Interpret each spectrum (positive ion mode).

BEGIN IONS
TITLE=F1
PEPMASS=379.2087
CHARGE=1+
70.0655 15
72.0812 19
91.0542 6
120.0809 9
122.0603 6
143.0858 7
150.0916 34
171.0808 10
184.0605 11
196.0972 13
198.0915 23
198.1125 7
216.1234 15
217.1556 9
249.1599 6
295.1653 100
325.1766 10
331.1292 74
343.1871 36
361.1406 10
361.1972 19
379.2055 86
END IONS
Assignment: Precursor loses H2O to 361.1972, 2 H2O to 343.1871, 3 H2O to 325.1766. By mass alone: 150.0916 C9H12NO+, 143.0858 C11H11+, 122.0603 C7H8NO+, 120.0809 C8H10N+, 91.0542 C7H7+, 72.0812 C4H10N+, 70.0655 C4H8N+. No confident formula. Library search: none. Elutes at 32 s.

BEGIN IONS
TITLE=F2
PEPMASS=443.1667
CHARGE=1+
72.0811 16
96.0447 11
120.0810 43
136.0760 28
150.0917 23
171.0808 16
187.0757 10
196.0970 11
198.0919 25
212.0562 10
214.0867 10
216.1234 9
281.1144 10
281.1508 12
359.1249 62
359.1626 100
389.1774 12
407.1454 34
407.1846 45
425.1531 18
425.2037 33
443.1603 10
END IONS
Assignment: Precursor loses 2 H2O to 407.1454. By mass alone: 150.0917 C9H12NO+, 136.0760 C8H10NO+, 120.0810 C8H10N+, 96.0447 C5H6NO+, 72.0811 C4H10N+. No confident formula. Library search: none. Elutes at 33 s.

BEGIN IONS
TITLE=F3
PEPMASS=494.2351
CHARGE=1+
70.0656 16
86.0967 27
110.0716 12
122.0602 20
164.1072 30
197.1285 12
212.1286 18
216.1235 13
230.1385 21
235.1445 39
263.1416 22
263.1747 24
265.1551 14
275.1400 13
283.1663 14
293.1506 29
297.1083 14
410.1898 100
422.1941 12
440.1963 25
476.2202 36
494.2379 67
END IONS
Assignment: By mass alone: 164.1072 C10H14NO+, 122.0602 C7H8NO+, 110.0716 C5H8N3+, 86.0967 C5H12N+, 70.0656 C4H8N+. No confident formula. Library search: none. Elutes at 34 s.

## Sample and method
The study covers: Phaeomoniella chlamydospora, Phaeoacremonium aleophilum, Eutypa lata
Acquired on: Q Exactive
Material: fungal culture extract
Study: Fungal Siderophores
Tags: Wine, Fungus, Siderophore
